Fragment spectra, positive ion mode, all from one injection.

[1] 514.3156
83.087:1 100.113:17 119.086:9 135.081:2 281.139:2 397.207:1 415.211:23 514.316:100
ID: Formula candidates: C30H44NO6+ (88% of fragment height). If C30H44NO6+: main product ions: 415.211 C24H31O6+, 281.139 C15H21O5+, 135.081 C9H11O+, 119.086 C9H11+, 100.113 C6H14N+. tR 0.7 min.

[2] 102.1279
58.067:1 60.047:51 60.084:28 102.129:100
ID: Ion formula probably C6H16N+. tR 0.8 min.

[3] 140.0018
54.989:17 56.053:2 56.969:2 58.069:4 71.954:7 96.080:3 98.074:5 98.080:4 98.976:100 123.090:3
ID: Likely inorganic or metal-containing ion. (p = 0.80). tR 0.8 min.

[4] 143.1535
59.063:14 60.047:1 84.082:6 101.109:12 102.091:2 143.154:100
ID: Ion formula probably C8H19N2+. The call may need more than this one scan. tR 0.9 min.

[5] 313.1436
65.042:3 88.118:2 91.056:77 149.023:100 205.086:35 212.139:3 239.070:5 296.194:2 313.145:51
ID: [M+H]+ of C19H20O4; probably Benzyl butyl phthalate, CCCCOC(=O)c1ccccc1C(=O)OCc1ccccc1 or a near isomer. This scan alone may not settle the call. (p = 0.85). tR 0.9 min.
Assigned peaks: 149.023 = C8H5O3+; 205.086 = C12H13O3+; 239.070 = C15H11O3+; 313.145 = C19H21O4+ (precursor)
Structure candidates for C19H20O4 [M+H]+, most likely first: Benzyl butyl phthalate, CCCCOC(=O)c1ccccc1C(=O)OCc1ccccc1 (0.85); other (0.15)

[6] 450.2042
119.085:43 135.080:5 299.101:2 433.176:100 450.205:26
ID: Losses from the precursor: NH3 to 433.176. Small ions: 119.085 C9H11+. Formula candidates: C25H28N3O5+ (75% of fragment height). tR 0.9 min.

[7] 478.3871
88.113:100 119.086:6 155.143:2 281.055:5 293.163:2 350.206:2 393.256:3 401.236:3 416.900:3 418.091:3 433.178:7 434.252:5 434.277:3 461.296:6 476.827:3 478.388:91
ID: Ion formula probably C29H52NO4+. This scan alone may not settle the call. tR 0.9 min.

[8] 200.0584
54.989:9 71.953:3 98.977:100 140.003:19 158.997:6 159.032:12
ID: Probably not a sample metabolite as such: calcium adduct ion, CaC7H14NO3+. (p = 0.58). tR 0.9 min.

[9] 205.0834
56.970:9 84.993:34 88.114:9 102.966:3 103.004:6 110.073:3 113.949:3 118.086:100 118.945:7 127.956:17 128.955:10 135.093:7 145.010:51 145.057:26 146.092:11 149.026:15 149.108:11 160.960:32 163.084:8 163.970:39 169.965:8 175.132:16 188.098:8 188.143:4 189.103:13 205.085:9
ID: Small ions: 118.086 C5H12NO2+. tR 0.9 min.

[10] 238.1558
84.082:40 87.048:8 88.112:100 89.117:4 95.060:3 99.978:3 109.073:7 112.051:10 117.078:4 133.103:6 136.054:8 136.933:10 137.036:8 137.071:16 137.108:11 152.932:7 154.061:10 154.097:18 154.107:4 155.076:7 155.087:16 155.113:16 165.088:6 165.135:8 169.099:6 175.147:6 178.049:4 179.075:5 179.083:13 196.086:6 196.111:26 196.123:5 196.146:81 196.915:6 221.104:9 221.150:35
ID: Losses from the precursor: C2H2O to 196.146, C3H9N to 179.083. Small ions: 154.097 C7H12N3O+, 154.061 C6H8N3O2+, 137.108 C8H13N2+, 88.112 C5H14N+, 84.082 C5H10N+. tR 0.9 min.

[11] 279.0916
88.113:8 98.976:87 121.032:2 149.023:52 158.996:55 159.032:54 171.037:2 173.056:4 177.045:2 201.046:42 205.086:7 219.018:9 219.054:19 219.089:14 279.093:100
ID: Likely metal adduct ion. (p = 0.56). tR 0.9 min.

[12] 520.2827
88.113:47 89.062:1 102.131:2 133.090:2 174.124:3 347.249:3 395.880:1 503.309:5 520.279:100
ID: Ion formula probably C28H35FN7O2+. This scan alone may not settle the call. tR 0.9 min.

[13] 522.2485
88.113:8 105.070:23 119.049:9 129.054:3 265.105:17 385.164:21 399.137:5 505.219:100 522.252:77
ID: Small ions: 105.070 C8H9+, 88.113 C5H14N+. tR 0.9 min.

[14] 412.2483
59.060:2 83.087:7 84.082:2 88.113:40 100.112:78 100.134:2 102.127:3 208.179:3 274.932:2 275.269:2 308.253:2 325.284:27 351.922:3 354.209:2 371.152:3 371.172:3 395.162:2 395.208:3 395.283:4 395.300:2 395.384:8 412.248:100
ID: Small ions: 100.112 C6H14N+, 88.113 C5H14N+. tR 1.0 min.

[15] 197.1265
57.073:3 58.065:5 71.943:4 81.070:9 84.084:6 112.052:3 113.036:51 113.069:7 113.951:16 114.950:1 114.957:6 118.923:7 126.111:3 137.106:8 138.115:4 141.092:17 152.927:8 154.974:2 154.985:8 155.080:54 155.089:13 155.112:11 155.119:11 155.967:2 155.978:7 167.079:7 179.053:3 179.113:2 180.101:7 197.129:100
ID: Losses from the precursor: NH3 to 180.101, C3H6 to 155.080, C2H4O2 to 137.106. Small ions: 155.119 C8H15N2O+, 81.070 C6H9+, 58.065 C3H8N+. tR 1.0 min.

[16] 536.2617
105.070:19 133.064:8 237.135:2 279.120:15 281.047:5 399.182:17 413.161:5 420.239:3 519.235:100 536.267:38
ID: Losses from the precursor: NH3 to 519.235. Small ions: 105.070 C8H9+. Formula candidates: C29H39NNaO7+ (94% of fragment height); C26H38N3O9+ (94% of fragment height). tR 1.1 min.

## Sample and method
Study design: Plasma untargeted metabolomics and lipidomics of scleroderma patients at low or high risk of pulmonary arterial hypertension (PAH) compared with healthy controls. High-risk patients underwent catheterization and were classed as normal, borderline or PAH. Blood was drawn at rest and at peak exercise.
Sample: material: lipid standards; method: reversed-phase LC-MS, positive mode, QTOF; run type: standard
Data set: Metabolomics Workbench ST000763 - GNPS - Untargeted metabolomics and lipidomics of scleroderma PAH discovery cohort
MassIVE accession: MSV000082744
